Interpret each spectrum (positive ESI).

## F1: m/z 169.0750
89.0402 | 56
91.0533 | 47 = C7H7+
115.0526 | 1000 = C9H7+
116.0552 | 118
117.0529 | 47
140.0493 | 50 = C10H6N+
141.0564 | 105
142.0603 | 79
167.0627 | 43
169.0778 | 72
ID: Tentatively Norharman, c1ccc2c(c1)[nH]c1cnccc12 (C11H8N2, [M+H]+). Class: Indoles and derivatives. Confidence 0.58. RT 67 s.
Ranked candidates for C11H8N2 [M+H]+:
  Norharman, c1ccc2c(c1)[nH]c1cnccc12 58%
  5-Carboline, c1ccc2c(c1)[nH]c1ccncc12 5%
  other 37%

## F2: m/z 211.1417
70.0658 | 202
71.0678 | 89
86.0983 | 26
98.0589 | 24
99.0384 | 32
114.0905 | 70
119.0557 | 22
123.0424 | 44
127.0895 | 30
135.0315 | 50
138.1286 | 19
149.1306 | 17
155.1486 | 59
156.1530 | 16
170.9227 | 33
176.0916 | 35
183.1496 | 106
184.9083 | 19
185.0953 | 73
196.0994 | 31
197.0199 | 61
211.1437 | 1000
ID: [M+H]+ of C11H18N2O2; a weak lead is Cyclo(proline-leucine), CC(C)CC1NC(=O)C2CCCN2C1=O or something close to it. RT 71 s.

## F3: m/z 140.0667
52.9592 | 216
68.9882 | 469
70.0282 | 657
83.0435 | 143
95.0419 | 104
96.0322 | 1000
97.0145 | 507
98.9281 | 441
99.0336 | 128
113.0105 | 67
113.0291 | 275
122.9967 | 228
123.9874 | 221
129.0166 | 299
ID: Best ion formula, uncertain: C5H11NNaO2+. This scan alone may not settle the call. RT 80 s.

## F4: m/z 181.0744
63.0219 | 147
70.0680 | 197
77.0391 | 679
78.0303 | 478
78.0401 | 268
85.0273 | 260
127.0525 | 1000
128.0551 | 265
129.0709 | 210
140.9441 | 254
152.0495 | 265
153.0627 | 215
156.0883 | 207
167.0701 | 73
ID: Ion formula C12H9N2+; adduct and structure open. This scan alone may not settle the call. RT 64 s.

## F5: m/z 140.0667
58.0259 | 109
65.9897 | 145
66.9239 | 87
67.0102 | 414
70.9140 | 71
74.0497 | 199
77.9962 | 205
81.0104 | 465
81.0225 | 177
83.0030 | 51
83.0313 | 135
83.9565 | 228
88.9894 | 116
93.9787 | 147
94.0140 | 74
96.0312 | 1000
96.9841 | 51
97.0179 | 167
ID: Best ion formula, uncertain: C5H11NNaO2+. This scan alone may not settle the call. Some main peaks are unassigned, so the spectrum may be mixed. RT 79 s.

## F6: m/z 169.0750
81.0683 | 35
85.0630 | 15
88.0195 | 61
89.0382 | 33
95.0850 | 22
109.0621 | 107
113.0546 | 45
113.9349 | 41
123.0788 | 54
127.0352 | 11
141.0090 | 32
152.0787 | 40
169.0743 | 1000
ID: Ion formula C11H9N2+; adduct and structure open. This scan alone may not settle the call. RT 70 s.

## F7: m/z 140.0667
52.9998 | 271 = CH2NaO+
53.0356 | 346
68.9812 | 147
79.0520 | 147
81.0528 | 450
82.0644 | 101 = C5H8N+
85.9697 | 139
89.0351 | 147
91.0520 | 184
96.0776 | 1000 = C4H11NNa+
112.0808 | 95
115.0575 | 639
126.0228 | 129
129.1129 | 135
140.0673 | 476 = C5H11NNaO2+ precursor
ID: Best ion formula, uncertain: C5H11NNaO2+. This scan alone may not settle the call. Confidence 0.83. RT 67 s.

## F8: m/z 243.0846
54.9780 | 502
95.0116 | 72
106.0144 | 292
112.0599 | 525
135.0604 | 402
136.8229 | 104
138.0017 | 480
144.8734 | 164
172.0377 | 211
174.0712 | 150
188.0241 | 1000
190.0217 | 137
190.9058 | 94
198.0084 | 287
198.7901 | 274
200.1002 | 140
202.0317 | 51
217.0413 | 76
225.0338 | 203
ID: Ion formula C12H11N4O2+; adduct and structure open. This scan alone may not settle the call. Some main peaks are unassigned, so the spectrum may be mixed. RT 81 s.

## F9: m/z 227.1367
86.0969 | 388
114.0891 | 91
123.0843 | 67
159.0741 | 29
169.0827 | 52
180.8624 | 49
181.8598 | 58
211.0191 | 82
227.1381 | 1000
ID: Ion formula C11H19N2O3+; adduct and structure open. This scan alone may not settle the call. RT 62 s.

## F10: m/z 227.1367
58.0642 | 207 = C3H8N+
83.0500 | 444 = C5H7O+
85.0519 | 381
86.0595 | 1000 = C4H8NO+
97.0628 | 526 = C6H9O+
111.0545 | 277 = C5H7N2O+
112.8969 | 138
119.0855 | 113 = C9H11+
127.8676 | 290
137.0920 | 153 = C4H13N2O3+
143.0537 | 177
153.1423 | 56
160.1049 | 207
163.9958 | 225
172.8631 | 548
183.0824 | 258
199.1479 | 353
227.1378 | 253 = C11H19N2O3+ precursor
ID: [M+H]+ of C11H18N2O3; probably cyclo(L-Leu-L-4-Hyp), CC(C)CC1NC(=O)C2CC(O)CN2C1=O or a near isomer. Class: Carboxylic acids and derivatives. This scan alone may not settle the call. Confidence 0.72. RT 62 s.
Ranked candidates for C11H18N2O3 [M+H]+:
  cyclo(L-Leu-L-4-Hyp), CC(C)CC1NC(=O)C2CC(O)CN2C1=O 44%
  CCC(C)C1NC(=O)C2CC(O)CN2C1=O 4%
  CC(C)CC1NC(=O)C2C(O)CCN2C1=O 4%
  other 48%

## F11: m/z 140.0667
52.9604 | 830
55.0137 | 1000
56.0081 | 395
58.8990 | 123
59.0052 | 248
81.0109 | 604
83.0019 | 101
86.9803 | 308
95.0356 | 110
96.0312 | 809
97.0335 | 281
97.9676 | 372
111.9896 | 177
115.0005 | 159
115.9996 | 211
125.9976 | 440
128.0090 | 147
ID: Best ion formula, uncertain: C5H11NNaO2+. This scan alone may not settle the call. Some main peaks are unassigned, so the spectrum may be mixed. RT 80 s.

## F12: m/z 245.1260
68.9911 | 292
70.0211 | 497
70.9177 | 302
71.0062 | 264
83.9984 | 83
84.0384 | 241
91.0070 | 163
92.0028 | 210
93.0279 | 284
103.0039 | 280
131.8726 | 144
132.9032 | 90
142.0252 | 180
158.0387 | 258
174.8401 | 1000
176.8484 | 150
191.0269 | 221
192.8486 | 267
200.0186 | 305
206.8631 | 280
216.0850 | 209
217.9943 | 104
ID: Best ion formula, uncertain: C14H17N2O2+. This scan alone may not settle the call. Some main peaks are unassigned, so the spectrum may be mixed. RT 78 s.

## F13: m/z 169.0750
58.0663 | 52
77.0376 | 45 = C6H5+
91.0551 | 76 = C7H7+
98.0840 | 60
115.0526 | 1000 = C9H7+
116.0527 | 166
140.0421 | 44
142.0606 | 171
167.0563 | 52
169.0717 | 118
ID: [M+H]+ of C11H8N2; a weak lead is Norharman, c1ccc2c(c1)[nH]c1cnccc12 or something close to it. Class: Indoles and derivatives. This scan alone may not settle the call. Confidence 0.59. RT 70 s.
Ranked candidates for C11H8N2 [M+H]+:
  Norharman, c1ccc2c(c1)[nH]c1cnccc12 46%
  Carboline, c1ccc2c(c1)[nH]c1ncccc12 5%
  other 49%

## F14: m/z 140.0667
58.0615 | 38
82.0606 | 29
96.0771 | 559 = C4H11NNa+
99.0787 | 60
115.0495 | 59
140.0667 | 1000 = C5H11NNaO2+ precursor
ID: Best ion formula, uncertain: C5H11NNaO2+. This scan alone may not settle the call. Confidence 0.85. RT 67 s.

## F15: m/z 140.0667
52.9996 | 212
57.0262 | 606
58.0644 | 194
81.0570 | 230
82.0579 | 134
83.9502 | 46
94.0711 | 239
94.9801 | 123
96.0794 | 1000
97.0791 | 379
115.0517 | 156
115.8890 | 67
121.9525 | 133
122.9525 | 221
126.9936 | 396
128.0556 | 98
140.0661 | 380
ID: Best ion formula, uncertain: C5H11NNaO2+. This scan alone may not settle the call. Some main peaks are unassigned, so the spectrum may be mixed. RT 71 s.

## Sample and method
Sample origin: Antarctic bacteria
Instrument: Agilent QTOF
Medium: ISP4
Treatment: untreated control
Dataset: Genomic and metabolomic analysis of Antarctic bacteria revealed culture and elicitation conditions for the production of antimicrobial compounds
